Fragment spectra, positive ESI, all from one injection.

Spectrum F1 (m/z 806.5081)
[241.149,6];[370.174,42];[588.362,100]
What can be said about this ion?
Ion formula probably C48H69N3NaO6+. This scan alone may not settle the call. RT 14.4 min.

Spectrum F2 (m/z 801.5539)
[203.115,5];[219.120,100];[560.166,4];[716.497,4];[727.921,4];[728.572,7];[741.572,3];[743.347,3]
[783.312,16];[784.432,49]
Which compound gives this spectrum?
Ion formula probably C48H73N4O6+. This ion alone may not settle the call. RT 14.5 min.

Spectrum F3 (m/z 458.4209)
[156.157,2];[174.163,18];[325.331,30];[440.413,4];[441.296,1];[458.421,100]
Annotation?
Ion formula probably C27H56NO4+. This scan alone may not settle the call. RT 14.5 min.

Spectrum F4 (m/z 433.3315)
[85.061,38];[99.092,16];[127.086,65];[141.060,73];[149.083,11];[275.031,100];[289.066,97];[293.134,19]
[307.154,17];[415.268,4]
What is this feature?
Ion formula probably C27H45O4+. This scan alone may not settle the call. Much of the strong signal is not assigned to this ion. RT 14.5 min.

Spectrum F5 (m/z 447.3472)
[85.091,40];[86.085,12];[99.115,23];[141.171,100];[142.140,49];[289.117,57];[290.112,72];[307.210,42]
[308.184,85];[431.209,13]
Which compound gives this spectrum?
Ion formula probably C28H47O4+. This scan alone may not settle the call. Much of the strong signal is not assigned to this ion. RT 14.6 min.

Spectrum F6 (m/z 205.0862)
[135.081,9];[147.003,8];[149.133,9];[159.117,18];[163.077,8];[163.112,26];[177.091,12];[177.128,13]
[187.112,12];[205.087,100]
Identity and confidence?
Ion formula probably C12H13O3+. This scan alone may not settle the call. RT 14.9 min.

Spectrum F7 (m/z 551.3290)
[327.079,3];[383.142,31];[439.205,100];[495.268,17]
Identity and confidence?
Tentatively bis(2,4-ditert-butylphenyl) phenyl phosphate, CC(C)(C)c1ccc(OP(=O)(Oc2ccccc2)Oc2ccc(C(C)(C)C)cc2C(C)(C)C)c(C(C)(C)C)c1 (C34H47O4P, [M+H]+). Likely class: Organic phosphoric acids and derivatives. Estimated probability 0.55. RT 15.0 min.
Peaks:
- m/z 383.142 C22H24O4P+
- m/z 439.205 C26H32O4P+
- m/z 495.268 C30H40O4P+ (loss of C4H8)
Ranked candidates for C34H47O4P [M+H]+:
- bis(2,4-ditert-butylphenyl) phenyl phosphate, CC(C)(C)c1ccc(OP(=O)(Oc2ccccc2)Oc2ccc(C(C)(C)C)cc2C(C)(C)C)c(C(C)(C)C)c1 0.55
- not listed 0.45

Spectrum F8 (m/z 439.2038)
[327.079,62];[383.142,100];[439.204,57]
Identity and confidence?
C26H32O4P+; most likely C26H31O4P as [M+H]+. No structure assigned. Estimated probability 0.78. RT 15.0 min.
Peaks:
- m/z 327.079 C18H16O4P+
- m/z 383.142 C22H24O4P+ (loss of C4H8)
- m/z 439.204 C26H32O4P+ precursor
Ranked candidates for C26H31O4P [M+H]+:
- bis(4-tert-butylphenyl) phenyl phosphate, CC(C)(C)c1ccc(OP(=O)(Oc2ccccc2)Oc2ccc(C(C)(C)C)cc2)cc1 0.30
- bis(2-tert-butylphenyl) phenyl phosphate, CC(C)(C)c1ccccc1OP(=O)(Oc1ccccc1)Oc1ccccc1C(C)(C)C 0.12
- (2,4-ditert-butylphenyl) diphenyl phosphate, CC(C)(C)c1ccc(OP(=O)(Oc2ccccc2)Oc2ccccc2)c(C(C)(C)C)c1 0.03
- not listed 0.55

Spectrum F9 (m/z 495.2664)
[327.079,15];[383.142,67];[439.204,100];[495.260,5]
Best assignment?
Tentatively tris(4-tert-butylphenyl) phosphate, CC(C)(C)c1ccc(OP(=O)(Oc2ccc(C(C)(C)C)cc2)Oc2ccc(C(C)(C)C)cc2)cc1 (C30H39O4P, [M+H]+). Likely class: Organic phosphoric acids and derivatives. Estimated probability 0.53. RT 15.0 min.
Peaks:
- m/z 327.079 C18H16O4P+
- m/z 383.142 C22H24O4P+
- m/z 439.204 C26H32O4P+ (loss of C4H8)
Ranked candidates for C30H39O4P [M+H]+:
- tris(4-tert-butylphenyl) phosphate, CC(C)(C)c1ccc(OP(=O)(Oc2ccc(C(C)(C)C)cc2)Oc2ccc(C(C)(C)C)cc2)cc1 0.53
- Tris(tert-butylphenyl) phosphate, CC(C)(C)c1ccccc1OP(=O)(Oc1ccccc1C(C)(C)C)Oc1ccccc1C(C)(C)C 0.09
- tris[4-(2-methylpropyl)phenyl] phosphate, CC(C)Cc1ccc(OP(=O)(Oc2ccc(CC(C)C)cc2)Oc2ccc(CC(C)C)cc2)cc1 0.06
- not listed 0.32

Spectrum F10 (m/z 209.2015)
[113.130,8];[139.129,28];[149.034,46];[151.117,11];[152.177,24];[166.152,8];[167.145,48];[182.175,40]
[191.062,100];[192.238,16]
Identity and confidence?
Reads as siloxane background ion. This scan alone may not settle the call. Estimated probability 0.87. RT 15.0 min.

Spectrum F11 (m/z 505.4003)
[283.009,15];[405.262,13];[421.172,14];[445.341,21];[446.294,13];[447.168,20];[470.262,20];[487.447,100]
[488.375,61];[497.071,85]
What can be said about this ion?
Ion formula probably C30H53N2O4+. Much of the strong signal is not assigned to this ion. RT 15.1 min.

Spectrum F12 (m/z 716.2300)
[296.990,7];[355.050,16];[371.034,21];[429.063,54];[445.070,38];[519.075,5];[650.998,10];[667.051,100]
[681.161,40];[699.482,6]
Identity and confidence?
Reads as siloxane background ion. This scan alone may not settle the call. Estimated probability 0.93. RT 15.1 min.

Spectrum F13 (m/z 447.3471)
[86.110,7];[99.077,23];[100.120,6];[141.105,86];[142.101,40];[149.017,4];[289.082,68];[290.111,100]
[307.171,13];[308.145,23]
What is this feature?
Ion formula probably C28H47O4+. This scan alone may not settle the call. Much of the strong signal is not assigned to this ion. RT 15.4 min.

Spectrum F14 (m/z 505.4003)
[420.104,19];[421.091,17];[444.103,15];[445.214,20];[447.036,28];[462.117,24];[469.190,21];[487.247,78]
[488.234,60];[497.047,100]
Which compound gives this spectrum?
Ion formula probably C30H53N2O4+. This scan alone may not settle the call. Much of the strong signal is not assigned to this ion. RT 15.4 min.

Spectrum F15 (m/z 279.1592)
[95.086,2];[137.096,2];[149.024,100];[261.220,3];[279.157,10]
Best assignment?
Tentatively Dibutyl phthalate, CCCCOC(=O)c1ccccc1C(=O)OCCCC or a related isomer (C16H22O4, [M+H]+). Likely class: Benzene and substituted derivatives. Estimated probability 0.51. RT 15.4 min.
Peaks:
- m/z 149.024 C8H5O3+
- m/z 279.157 C16H23O4+ precursor
Ranked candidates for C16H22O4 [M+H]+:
- Dibutyl phthalate, CCCCOC(=O)c1ccccc1C(=O)OCCCC 0.51
- Diisobutyl phthalate, CC(C)COC(=O)c1ccccc1C(=O)OCC(C)C 0.07
- MEHP, CCCCC(CC)COC(=O)c1ccccc1C(=O)O 0.05
- not listed 0.37

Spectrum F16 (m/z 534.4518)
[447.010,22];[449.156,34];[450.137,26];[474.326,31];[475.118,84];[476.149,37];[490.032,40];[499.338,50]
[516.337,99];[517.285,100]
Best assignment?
Ion formula probably C33H60NO4+. This scan alone may not settle the call. Much of the strong signal is not assigned to this ion. RT 15.5 min.

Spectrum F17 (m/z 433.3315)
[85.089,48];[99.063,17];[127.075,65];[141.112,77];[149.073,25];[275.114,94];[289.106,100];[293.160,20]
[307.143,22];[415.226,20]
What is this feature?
Ion formula probably C27H45O4+. Much of the strong signal is not assigned to this ion. RT 15.5 min.

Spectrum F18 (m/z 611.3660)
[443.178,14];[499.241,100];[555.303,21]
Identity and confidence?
Ion formula probably C40H52O3P+. Likely class: Benzene and substituted derivatives. Estimated probability 0.66. RT 15.6 min.
Peaks:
- m/z 443.178 C28H28O3P+
- m/z 499.241 C32H36O3P+
- m/z 555.303 C36H44O3P+ (loss of C4H8)
Ranked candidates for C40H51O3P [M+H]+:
- CC(C)(C)c1ccc(OP(Oc2ccc(-c3ccccc3)cc2)Oc2ccc(C(C)(C)C)cc2C(C)(C)C)c(C(C)(C)C)c1 (in silico) 0.10
- not listed 0.90

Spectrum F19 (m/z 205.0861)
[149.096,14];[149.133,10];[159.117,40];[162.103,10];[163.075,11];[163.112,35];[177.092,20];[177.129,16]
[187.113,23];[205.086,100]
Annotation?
Ion formula probably C12H13O3+. This scan alone may not settle the call. RT 15.6 min.

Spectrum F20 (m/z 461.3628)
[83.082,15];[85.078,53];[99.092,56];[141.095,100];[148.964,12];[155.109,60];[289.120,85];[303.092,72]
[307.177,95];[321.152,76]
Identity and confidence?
Ion formula probably C29H49O4+. This scan alone may not settle the call. Much of the strong signal is not assigned to this ion. RT 15.7 min.

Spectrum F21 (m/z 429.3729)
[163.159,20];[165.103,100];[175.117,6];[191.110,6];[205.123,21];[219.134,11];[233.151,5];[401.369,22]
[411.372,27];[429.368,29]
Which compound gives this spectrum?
Ion formula C29H49O2+; adduct and structure open. This scan alone may not settle the call. Much of the strong signal is not assigned to this ion. RT 15.7 min.

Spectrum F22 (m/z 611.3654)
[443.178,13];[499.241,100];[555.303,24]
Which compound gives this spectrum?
Ion formula probably C40H52O3P+. Likely class: Benzene and substituted derivatives. Estimated probability 0.66. RT 16.2 min.
Peaks:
- m/z 443.178 C28H28O3P+
- m/z 499.241 C32H36O3P+
- m/z 555.303 C36H44O3P+ (loss of C4H8)
Ranked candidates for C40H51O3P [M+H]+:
- CC(C)(C)c1ccc(OP(Oc2ccc(-c3ccccc3)cc2)Oc2ccc(C(C)(C)C)cc2C(C)(C)C)c(C(C)(C)C)c1 (in silico) 0.10
- not listed 0.90

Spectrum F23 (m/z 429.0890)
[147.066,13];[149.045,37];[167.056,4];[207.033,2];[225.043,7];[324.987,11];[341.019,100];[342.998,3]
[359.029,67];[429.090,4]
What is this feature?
Reads as siloxane background ion. Estimated probability 0.95. RT 16.3 min.

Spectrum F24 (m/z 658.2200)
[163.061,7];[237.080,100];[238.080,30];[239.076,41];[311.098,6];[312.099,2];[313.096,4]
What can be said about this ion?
Low-mass fragments fit 163.061 C6H11O5+. Candidate ion formulas, none certain: C33H37N3NaO8S+ (score 0.23, explains 100%). RT 16.5 min.

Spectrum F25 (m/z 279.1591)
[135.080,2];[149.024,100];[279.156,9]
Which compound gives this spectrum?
C16H23O4+; most likely C16H22O4 as [M+H]+. No structure assigned. Likely class: Benzene and substituted derivatives. Estimated probability 0.81. RT 16.5 min.
Peaks:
- m/z 149.024 C8H5O3+
- m/z 279.156 C16H23O4+ precursor
Ranked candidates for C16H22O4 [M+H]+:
- Dibutyl phthalate, CCCCOC(=O)c1ccccc1C(=O)OCCCC 0.30
- Octyl hydrogen phthalate, CCCCCCCCOC(=O)c1ccccc1C(=O)O 0.05
- Diisobutyl phthalate, CC(C)COC(=O)c1ccccc1C(=O)OCC(C)C 0.05
- not listed 0.60

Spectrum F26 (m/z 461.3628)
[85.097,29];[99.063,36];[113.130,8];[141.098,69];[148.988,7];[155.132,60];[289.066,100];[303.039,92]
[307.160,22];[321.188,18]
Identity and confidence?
Ion formula probably C29H49O4+. This scan alone may not settle the call. Much of the strong signal is not assigned to this ion. RT 16.6 min.

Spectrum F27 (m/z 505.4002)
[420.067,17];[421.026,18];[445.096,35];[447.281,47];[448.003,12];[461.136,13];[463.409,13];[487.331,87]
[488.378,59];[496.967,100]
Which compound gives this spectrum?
Ion formula probably C30H53N2O4+. This scan alone may not settle the call. RT 16.6 min.

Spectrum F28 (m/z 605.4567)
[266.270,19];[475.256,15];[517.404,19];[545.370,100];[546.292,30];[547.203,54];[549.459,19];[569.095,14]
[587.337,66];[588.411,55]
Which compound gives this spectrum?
Ion formula probably C40H61O4+. RT 16.7 min.

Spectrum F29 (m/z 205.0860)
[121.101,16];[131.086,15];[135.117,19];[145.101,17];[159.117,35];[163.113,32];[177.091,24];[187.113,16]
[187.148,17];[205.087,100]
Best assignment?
Ion formula probably C12H13O3+. RT 16.8 min.

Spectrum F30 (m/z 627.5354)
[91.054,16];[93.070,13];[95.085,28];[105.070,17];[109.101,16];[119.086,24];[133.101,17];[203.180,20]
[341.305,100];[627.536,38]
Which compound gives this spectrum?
Ion formula probably C41H71O4+. RT 16.9 min.
Peaks:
- m/z 91.054 C7H7+
- m/z 93.070 C7H9+
- m/z 95.085 C7H11+
- m/z 105.070 C8H9+
- m/z 109.101 C8H13+
- m/z 119.086 C9H11+
- m/z 133.101 C10H13+
- m/z 203.180 C15H23+
- m/z 341.305 C21H41O3+
- m/z 627.536 C41H71O4+ precursor

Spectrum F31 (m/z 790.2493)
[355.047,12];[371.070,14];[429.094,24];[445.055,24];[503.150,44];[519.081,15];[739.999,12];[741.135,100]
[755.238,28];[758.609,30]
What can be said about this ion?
Reads as siloxane background ion. This scan alone may not settle the call. Estimated probability 0.93. RT 17.0 min.

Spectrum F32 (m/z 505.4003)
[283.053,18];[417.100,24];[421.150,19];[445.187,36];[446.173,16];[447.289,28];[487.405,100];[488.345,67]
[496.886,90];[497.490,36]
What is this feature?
Ion formula probably C30H53N2O4+. This scan alone may not settle the call. Much of the strong signal is not assigned to this ion. RT 17.1 min.

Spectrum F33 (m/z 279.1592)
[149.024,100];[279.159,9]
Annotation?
Tentatively Dibutyl phthalate, CCCCOC(=O)c1ccccc1C(=O)OCCCC or a related isomer (C16H22O4, [M+H]+). Likely class: Benzene and substituted derivatives. Estimated probability 0.52. RT 17.1 min.
Peaks:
- m/z 149.024 C8H5O3+
- m/z 279.159 C16H23O4+ precursor
Ranked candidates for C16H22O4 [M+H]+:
- Dibutyl phthalate, CCCCOC(=O)c1ccccc1C(=O)OCCCC 0.52
- Octyl hydrogen phthalate, CCCCCCCCOC(=O)c1ccccc1C(=O)O 0.06
- Diisobutyl phthalate, CC(C)COC(=O)c1ccccc1C(=O)OCC(C)C 0.05
- not listed 0.37

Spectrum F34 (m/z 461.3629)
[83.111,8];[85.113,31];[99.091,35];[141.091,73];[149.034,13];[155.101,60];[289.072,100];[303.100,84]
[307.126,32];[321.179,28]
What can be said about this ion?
Ion formula probably C29H49O4+. This scan alone may not settle the call. Much of the strong signal is not assigned to this ion. RT 17.3 min.

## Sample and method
Source: Homo sapiens
MS platform: LTQ Velos ETD
Material: cerebrospinal fluid
Clinical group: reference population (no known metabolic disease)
Method: lipidomics LC-MS/MS positive mode
Data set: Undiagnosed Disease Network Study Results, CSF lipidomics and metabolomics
